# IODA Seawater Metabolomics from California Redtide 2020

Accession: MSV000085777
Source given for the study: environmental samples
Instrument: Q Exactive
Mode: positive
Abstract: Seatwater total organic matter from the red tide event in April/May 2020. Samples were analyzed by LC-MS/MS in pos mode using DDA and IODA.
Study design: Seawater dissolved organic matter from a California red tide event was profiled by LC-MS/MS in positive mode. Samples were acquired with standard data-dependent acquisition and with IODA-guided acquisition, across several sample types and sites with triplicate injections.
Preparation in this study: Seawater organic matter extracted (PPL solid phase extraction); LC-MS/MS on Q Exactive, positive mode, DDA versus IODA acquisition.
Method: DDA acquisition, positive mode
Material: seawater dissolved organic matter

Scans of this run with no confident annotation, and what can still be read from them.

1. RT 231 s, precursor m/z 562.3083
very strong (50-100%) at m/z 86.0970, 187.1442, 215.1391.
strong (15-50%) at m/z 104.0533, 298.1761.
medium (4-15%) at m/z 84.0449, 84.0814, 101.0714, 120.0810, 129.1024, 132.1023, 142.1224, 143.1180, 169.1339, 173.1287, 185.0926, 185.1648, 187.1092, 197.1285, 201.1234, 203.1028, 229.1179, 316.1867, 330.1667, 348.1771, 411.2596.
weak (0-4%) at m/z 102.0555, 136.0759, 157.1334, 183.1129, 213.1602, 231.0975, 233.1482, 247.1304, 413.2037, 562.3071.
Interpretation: By mass alone: 173.1287 C8H17N2O2+, 143.1180 C7H15N2O+, 129.1024 C6H13N2O+, 120.0810 C8H10N+, 101.0714 C4H9N2O+, 86.0970 C5H12N+, 84.0449 C4H6NO+. Commonly read as 86.0970 (leucine or isoleucine immonium), though other structures fit. Formula candidates: C24H44N5O10+ (score 0.13, explains 94%).

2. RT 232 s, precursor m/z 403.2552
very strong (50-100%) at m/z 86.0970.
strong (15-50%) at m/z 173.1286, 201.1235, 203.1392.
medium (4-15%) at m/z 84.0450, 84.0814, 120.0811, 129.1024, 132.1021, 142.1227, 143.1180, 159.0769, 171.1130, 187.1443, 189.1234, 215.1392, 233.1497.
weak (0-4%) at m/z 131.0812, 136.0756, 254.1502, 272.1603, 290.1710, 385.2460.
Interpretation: Tentative composition C18H35N4O6+. Estimated probability 0.60.
Peak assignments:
- 84.0450: C4H6NO+
- 84.0814: C5H10N+
- 86.0970: C5H12N+
- 120.0811: C8H10N+
- 129.1024: C6H13N2O+
- 132.1021: C6H14NO2+
- 142.1227: C8H16NO+
- 143.1180: C7H15N2O+
- 159.0769: C6H11N2O3+
- 171.1130: C8H15N2O2+
- 173.1286: C8H17N2O2+
- 187.1443: C9H19N2O2+
- 189.1234: C8H17N2O3+
- 201.1235: C9H17N2O3+
- 203.1392: C9H19N2O3+
- 215.1392: C10H19N2O3+ (C8H16N2O3 lost)
- 233.1497: C10H21N2O4+ (C8H14N2O2 lost)

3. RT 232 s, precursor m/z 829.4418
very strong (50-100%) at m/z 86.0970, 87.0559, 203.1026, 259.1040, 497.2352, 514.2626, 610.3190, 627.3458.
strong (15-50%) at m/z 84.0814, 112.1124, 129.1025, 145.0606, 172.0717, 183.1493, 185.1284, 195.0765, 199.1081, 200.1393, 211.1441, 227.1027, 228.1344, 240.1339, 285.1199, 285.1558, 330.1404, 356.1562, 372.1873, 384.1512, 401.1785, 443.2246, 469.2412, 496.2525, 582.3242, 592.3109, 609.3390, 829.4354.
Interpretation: By mass alone: 172.0717 C6H10N3O3+, 145.0606 C5H9N2O3+, 129.1025 C6H13N2O+, 112.1124 C7H14N+, 87.0559 C3H7N2O+, 86.0970 C5H12N+, 84.0814 C5H10N+. Commonly read as 86.0970 (leucine or isoleucine immonium), 84.0814 (lysine or pipecolate immonium), though other structures fit.

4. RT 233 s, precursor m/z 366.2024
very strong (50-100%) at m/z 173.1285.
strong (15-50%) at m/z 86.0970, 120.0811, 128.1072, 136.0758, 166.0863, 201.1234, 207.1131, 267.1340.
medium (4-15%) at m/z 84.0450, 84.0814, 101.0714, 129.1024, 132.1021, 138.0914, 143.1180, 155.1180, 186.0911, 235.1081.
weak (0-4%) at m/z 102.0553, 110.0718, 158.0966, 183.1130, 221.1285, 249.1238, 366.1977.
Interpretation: Tentatively Thr-Val-Phe, CC(C)C(NC(=O)C(N)C(C)O)C(=O)NC(Cc1ccccc1)C(=O)O or a related isomer (C18H27N3O5, [M+H]+). Class: Polypeptides. Estimated probability 0.57.
Possible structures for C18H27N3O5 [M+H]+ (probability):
- 57% Thr-Val-Phe, CC(C)C(NC(=O)C(N)C(C)O)C(=O)NC(Cc1ccccc1)C(=O)O
- 3% Val-Thr-Phe, CC(C)C(N)C(=O)NC(C(=O)NC(Cc1ccccc1)C(=O)O)C(C)O
- 40% something else
Peak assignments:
- 84.0450: C4H6NO+
- 84.0814: C5H10N+
- 86.0970: C5H12N+
- 101.0714: C4H9N2O+
- 120.0811: C8H10N+
- 128.1072: C7H14NO+
- 129.1024: C6H13N2O+
- 132.1021: C6H14NO2+
- 136.0758: C8H10NO+
- 138.0914: C8H12NO+
- 143.1180: C7H15N2O+
- 155.1180: C8H15N2O+
- 166.0863: C9H12NO2+
- 173.1285: C8H17N2O2+ (C10H11NO3 lost)
- 186.0911: C12H12NO+ (C6H16N2O4 lost)
- 201.1234: C9H17N2O3+ (C9H11NO2 lost)
- 207.1131: C11H15N2O2+ (C7H13NO3 lost)
- 235.1081: C12H15N2O3+ (C6H13NO2 lost)
- 267.1340: C13H19N2O4+ (C5H9NO lost)

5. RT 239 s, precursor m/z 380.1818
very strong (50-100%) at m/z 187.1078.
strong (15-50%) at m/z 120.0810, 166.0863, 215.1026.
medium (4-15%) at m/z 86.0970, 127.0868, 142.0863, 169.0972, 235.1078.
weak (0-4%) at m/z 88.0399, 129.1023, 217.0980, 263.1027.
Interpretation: Likely Asp-Val-Phe, CC(C)C(NC(=O)C(N)CC(=O)O)C(=O)NC(Cc1ccccc1)C(=O)O or a close isomer (C18H25N3O6, [M+H]+). Estimated probability 0.72.
Possible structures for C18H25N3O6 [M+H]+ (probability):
- 72% Asp-Val-Phe, CC(C)C(NC(=O)C(N)CC(=O)O)C(=O)NC(Cc1ccccc1)C(=O)O
- 28% something else
Peak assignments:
- 86.0970: C5H12N+
- 120.0810: C8H10N+
- 127.0868: C6H11N2O+
- 142.0863: C7H12NO2+
- 166.0863: C9H12NO2+
- 169.0972: C8H13N2O2+
- 187.1078: C8H15N2O3+ (C10H11NO3 lost)
- 215.1026: C9H15N2O4+ (C9H11NO2 lost)
- 235.1078: C12H15N2O3+ (C6H11NO3 lost)

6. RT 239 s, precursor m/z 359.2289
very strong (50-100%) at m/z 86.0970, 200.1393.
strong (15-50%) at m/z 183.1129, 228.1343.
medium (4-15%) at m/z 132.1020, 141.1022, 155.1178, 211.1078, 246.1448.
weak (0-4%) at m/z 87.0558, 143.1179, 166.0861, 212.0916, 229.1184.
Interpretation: Tentatively Asn-Leu-Ile, CCC(C)C(NC(=O)C(CC(C)C)NC(=O)C(N)CC(N)=O)C(=O)O or a related isomer (C16H30N4O5, [M+H]+). Estimated probability 0.52.
Peak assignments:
- 86.0970: C5H12N+
- 132.1020: C6H14NO2+
- 141.1022: C7H13N2O+
- 155.1178: C8H15N2O+
- 183.1129: C9H15N2O2+ (C7H16N2O3 lost)
- 200.1393: C9H18N3O2+ (C7H13NO3 lost)
- 211.1078: C10H15N2O3+ (C6H16N2O2 lost)
- 228.1343: C10H18N3O3+ (C6H13NO2 lost)
- 246.1448: C10H20N3O4+ (C6H11NO lost)

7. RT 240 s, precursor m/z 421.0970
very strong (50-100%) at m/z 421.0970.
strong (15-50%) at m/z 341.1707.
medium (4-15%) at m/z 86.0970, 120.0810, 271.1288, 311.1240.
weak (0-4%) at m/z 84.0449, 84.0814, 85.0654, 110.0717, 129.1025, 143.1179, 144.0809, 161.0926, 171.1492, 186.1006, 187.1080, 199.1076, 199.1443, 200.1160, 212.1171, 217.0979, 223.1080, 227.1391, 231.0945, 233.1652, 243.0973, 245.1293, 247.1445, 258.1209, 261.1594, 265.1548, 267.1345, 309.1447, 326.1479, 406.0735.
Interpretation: By mass alone: 171.1492 C9H19N2O+, 161.0926 C6H13N2O3+, 144.0809 C10H10N+, 143.1179 C7H15N2O+, 129.1025 C6H13N2O+, 120.0810 C8H10N+, 110.0717 C5H8N3+, 86.0970 C5H12N+, 85.0654 C5H9O+, 84.0814 C5H10N+, 84.0449 C4H6NO+. Commonly read as 120.0810 (phenylalanine immonium), 86.0970 (leucine or isoleucine immonium), 84.0814 (lysine or pipecolate immonium), though other structures fit.

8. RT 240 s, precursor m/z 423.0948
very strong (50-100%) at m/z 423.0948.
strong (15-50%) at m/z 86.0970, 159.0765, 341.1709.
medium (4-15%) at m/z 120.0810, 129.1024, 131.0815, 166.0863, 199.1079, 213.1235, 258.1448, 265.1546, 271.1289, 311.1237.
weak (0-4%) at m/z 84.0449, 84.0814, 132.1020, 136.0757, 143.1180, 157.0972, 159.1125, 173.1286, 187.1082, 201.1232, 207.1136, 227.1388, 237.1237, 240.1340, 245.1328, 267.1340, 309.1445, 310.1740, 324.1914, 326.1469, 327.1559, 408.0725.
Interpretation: By mass alone: 173.1286 C8H17N2O2+, 159.1125 C7H15N2O2+, 159.0765 C6H11N2O3+, 157.0972 C7H13N2O2+, 143.1180 C7H15N2O+, 136.0757 C8H10NO+, 132.1020 C6H14NO2+, 131.0815 C5H11N2O2+, 129.1024 C6H13N2O+, 120.0810 C8H10N+, 86.0970 C5H12N+, 84.0814 C5H10N+, 84.0449 C4H6NO+. Commonly read as 136.0757 (tyrosine immonium), 120.0810 (phenylalanine immonium), 86.0970 (leucine or isoleucine immonium), though other structures fit.

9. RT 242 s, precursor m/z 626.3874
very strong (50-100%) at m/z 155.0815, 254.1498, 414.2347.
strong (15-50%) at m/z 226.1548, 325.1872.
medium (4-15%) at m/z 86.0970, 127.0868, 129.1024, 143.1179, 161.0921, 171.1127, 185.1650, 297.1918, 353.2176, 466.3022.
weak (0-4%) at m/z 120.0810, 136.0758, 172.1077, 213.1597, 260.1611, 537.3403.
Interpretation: Tentative composition C29H52N7O8+. Estimated probability 0.65.
Peak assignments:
- 86.0970: C5H12N+
- 127.0868: C6H11N2O+
- 129.1024: C6H13N2O+
- 143.1179: C7H15N2O+
- 155.0815: C7H11N2O2+
- 161.0921: C6H13N2O3+
- 171.1127: C8H15N2O2+
- 185.1650: C10H21N2O+
- 226.1548: C11H20N3O2+
- 254.1498: C12H20N3O3+
- 414.2347: C18H32N5O6+
- 466.3022: C23H40N5O5+ (C6H12N2O3 lost)

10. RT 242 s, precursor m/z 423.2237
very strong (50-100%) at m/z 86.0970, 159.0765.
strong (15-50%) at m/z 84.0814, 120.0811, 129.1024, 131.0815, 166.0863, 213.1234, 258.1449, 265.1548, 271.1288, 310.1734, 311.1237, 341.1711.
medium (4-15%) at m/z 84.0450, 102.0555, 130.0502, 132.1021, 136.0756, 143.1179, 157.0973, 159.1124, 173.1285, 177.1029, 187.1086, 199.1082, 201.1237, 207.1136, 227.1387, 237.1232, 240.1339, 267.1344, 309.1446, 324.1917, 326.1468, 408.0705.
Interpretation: C20H31N4O6+; most likely C20H30N4O6 as [M+H]+. No structure assigned. Estimated probability 0.79.
Peak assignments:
- 84.0450: C4H6NO+
- 84.0814: C5H10N+
- 86.0970: C5H12N+
- 102.0555: C4H8NO2+
- 120.0811: C8H10N+
- 129.1024: C6H13N2O+
- 130.0502: C5H8NO3+
- 131.0815: C5H11N2O2+
- 132.1021: C6H14NO2+
- 136.0756: C8H10NO+
- 143.1179: C7H15N2O+
- 157.0973: C7H13N2O2+
- 159.0765: C6H11N2O3+
- 159.1124: C7H15N2O2+
- 166.0863: C9H12NO2+
- 173.1285: C8H17N2O2+
- 177.1029: C10H13N2O+
- 187.1086: C8H15N2O3+
- 199.1082: C9H15N2O3+
- 201.1237: C9H17N2O3+
- 207.1136: C11H15N2O2+
- 213.1234: C10H17N2O3+
- 227.1387: C11H19N2O3+ (C9H12N2O3 lost)
- 237.1232: C12H17N2O3+ (C8H14N2O3 lost)
- 240.1339: C11H18N3O3+ (C9H13NO3 lost)
- 258.1449: C11H20N3O4+ (C9H11NO2 lost)
- 265.1548: C14H21N2O3+ (C6H10N2O3 lost)
- 267.1344: C13H19N2O4+ (C7H12N2O2 lost)
- 271.1288: C12H19N2O5+ (C8H12N2O lost)
- 309.1446: C15H21N2O5+ (C5H10N2O lost)
- 311.1237: C14H19N2O6+ (C6H12N2 lost)
- 324.1917: C16H26N3O4+ (C4H5NO2 lost)
- 341.1711: C16H25N2O6+ (C4H6N2 lost)

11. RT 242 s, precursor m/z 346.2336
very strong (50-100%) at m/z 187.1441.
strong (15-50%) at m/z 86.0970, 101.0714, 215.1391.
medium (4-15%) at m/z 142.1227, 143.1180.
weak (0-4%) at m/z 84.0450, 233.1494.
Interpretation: Tentatively Thr-Ile-Leu, CCC(C)C(NC(=O)C(N)C(C)O)C(=O)NC(CC(C)C)C(=O)O or a related isomer (C16H31N3O5, [M+H]+). Estimated probability 0.51.
Possible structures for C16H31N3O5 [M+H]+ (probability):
- 9% Thr-Ile-Leu, CCC(C)C(NC(=O)C(N)C(C)O)C(=O)NC(CC(C)C)C(=O)O
- 5% Thr-Ile-Ile, CCC(C)C(NC(=O)C(NC(=O)C(N)C(C)O)C(C)CC)C(=O)O
- 5% Thr-Leu-Leu, CC(C)CC(NC(=O)C(CC(C)C)NC(=O)C(N)C(C)O)C(=O)O
- 4% Thr-Leu-Ile, CCC(C)C(NC(=O)C(CC(C)C)NC(=O)C(N)C(C)O)C(=O)O
- 77% something else
Peak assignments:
- 86.0970: C5H12N+
- 101.0714: C4H9N2O+
- 142.1227: C8H16NO+
- 143.1180: C7H15N2O+
- 187.1441: C9H19N2O2+ (C7H13NO3 lost)
- 215.1391: C10H19N2O3+ (C6H13NO2 lost)

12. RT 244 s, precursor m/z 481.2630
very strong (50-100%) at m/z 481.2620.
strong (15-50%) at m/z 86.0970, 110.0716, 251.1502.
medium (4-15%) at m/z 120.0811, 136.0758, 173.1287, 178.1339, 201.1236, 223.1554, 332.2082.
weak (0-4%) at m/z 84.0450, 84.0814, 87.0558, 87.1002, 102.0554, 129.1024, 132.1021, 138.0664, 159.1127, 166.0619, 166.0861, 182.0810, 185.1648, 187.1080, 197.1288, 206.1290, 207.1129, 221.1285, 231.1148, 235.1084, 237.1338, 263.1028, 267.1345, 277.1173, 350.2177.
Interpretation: C21H38N4NaO7+; most likely C21H38N4O7 as [M+Na]+. No structure assigned. This ion alone may not settle the call. Estimated probability 0.85.
Peak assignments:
- 84.0450: C4H6NO+
- 84.0814: C5H10N+
- 86.0970: C5H12N+
- 87.0558: C3H7N2O+
- 102.0554: C4H8NO2+
- 110.0716: C5H8N3+
- 120.0811: C8H10N+
- 129.1024: C6H13N2O+
- 132.1021: C6H14NO2+
- 136.0758: C8H10NO+
- 138.0664: C6H8N3O+
- 159.1127: C7H15N2O2+
- 166.0619: C7H8N3O2+
- 166.0861: C9H12NO2+
- 173.1287: C8H17N2O2+
- 178.1339: C10H16N3+
- 182.0810: C9H12NO3+
- 185.1648: C10H21N2O+
- 187.1080: C8H15N2O3+
- 197.1288: C10H17N2O2+
- 201.1236: C9H17N2O3+
- 206.1290: C11H16N3O+
- 207.1129: C11H15N2O2+
- 221.1285: C12H17N2O2+
- 223.1554: C11H19N4O+
- 235.1084: C12H15N2O3+
- 237.1338: C10H21O6+
- 263.1028: C13H15N2O4+
- 267.1345: C13H19N2O4+
- 332.2082: C16H30NO6+ (C5H8N3NaO lost)
- 350.2177: C16H32NO7+ (C5H6N3Na lost)
- 481.2620: precursor

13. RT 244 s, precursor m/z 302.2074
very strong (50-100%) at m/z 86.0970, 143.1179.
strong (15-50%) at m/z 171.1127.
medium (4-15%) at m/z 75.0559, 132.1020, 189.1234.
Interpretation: Tentatively Gly-Leu-Ile, CCC(C)C(NC(=O)C(CC(C)C)NC(=O)CN)C(=O)O or a related isomer (C14H27N3O4, [M+H]+). Estimated probability 0.50.
Possible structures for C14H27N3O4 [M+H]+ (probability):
- 17% Gly-Ile-Ile, CCC(C)C(NC(=O)C(NC(=O)CN)C(C)CC)C(=O)O
- 5% Gly-Leu-Ile, CCC(C)C(NC(=O)C(CC(C)C)NC(=O)CN)C(=O)O
- 4% Gly-Ile-Leu, CCC(C)C(NC(=O)CN)C(=O)NC(CC(C)C)C(=O)O
- 74% something else
Peak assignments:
- 75.0559: C2H7N2O+
- 86.0970: C5H12N+
- 132.1020: C6H14NO2+ (C8H14N2O2 lost)
- 143.1179: C7H15N2O+ (C7H13NO3 lost)
- 171.1127: C8H15N2O2+ (C6H13NO2 lost)
- 189.1234: C8H17N2O3+ (C6H11NO lost)

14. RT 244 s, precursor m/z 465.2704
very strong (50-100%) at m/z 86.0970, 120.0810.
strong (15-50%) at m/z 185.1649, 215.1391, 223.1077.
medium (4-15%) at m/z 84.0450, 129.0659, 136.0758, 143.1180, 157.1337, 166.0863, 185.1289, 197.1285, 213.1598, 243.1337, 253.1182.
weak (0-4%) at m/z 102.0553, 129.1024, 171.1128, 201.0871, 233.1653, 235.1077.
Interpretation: Tentative composition C23H37N4O6+. Estimated probability 0.81.
Peak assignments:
- 84.0450: C4H6NO+
- 86.0970: C5H12N+
- 120.0810: C8H10N+
- 129.0659: C5H9N2O2+
- 136.0758: C8H10NO+
- 143.1180: C7H15N2O+
- 157.1337: C8H17N2O+
- 166.0863: C9H12NO2+
- 185.1289: C9H17N2O2+
- 185.1649: C10H21N2O+
- 197.1285: C10H17N2O2+
- 213.1598: C11H21N2O2+
- 215.1391: C10H19N2O3+
- 223.1077: C11H15N2O3+
- 243.1337: C11H19N2O4+
- 253.1182: C12H17N2O4+

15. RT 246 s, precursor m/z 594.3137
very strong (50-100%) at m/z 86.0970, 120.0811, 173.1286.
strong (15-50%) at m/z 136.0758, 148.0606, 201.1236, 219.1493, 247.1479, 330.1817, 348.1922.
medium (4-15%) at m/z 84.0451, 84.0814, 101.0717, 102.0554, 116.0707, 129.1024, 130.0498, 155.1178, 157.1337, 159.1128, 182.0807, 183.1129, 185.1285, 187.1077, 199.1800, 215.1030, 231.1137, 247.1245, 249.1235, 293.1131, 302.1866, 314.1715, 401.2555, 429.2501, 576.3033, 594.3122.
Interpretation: By mass alone: 173.1286 C8H17N2O2+, 159.1128 C7H15N2O2+, 157.1337 C8H17N2O+, 155.1178 C8H15N2O+, 148.0606 C5H10NO4+, 136.0758 C8H10NO+, 130.0498 C5H8NO3+, 129.1024 C6H13N2O+, 120.0811 C8H10N+, 116.0707 C5H10NO2+, 102.0554 C4H8NO2+, 86.0970 C5H12N+, 84.0814 C5H10N+. Commonly read as 136.0758 (tyrosine immonium), 120.0811 (phenylalanine immonium), 86.0970 (leucine or isoleucine immonium), though other structures fit. Formula candidates: C28H44N5O9+ (score 0.25, explains 97%).

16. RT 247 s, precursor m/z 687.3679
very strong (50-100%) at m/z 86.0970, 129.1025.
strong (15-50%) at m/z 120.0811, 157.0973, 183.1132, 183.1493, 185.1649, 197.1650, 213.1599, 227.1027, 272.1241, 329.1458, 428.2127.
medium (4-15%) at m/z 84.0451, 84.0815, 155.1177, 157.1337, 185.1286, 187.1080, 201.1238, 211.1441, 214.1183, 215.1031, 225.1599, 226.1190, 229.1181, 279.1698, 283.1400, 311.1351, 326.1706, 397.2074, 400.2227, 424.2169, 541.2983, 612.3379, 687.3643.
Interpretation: Losses from the precursor: C2H5NO2 to 612.3379. By mass alone: 157.1337 C8H17N2O+, 157.0973 C7H13N2O2+, 155.1177 C8H15N2O+, 129.1025 C6H13N2O+, 120.0811 C8H10N+, 86.0970 C5H12N+. Commonly read as 120.0811 (phenylalanine immonium), 86.0970 (leucine or isoleucine immonium), though other structures fit.
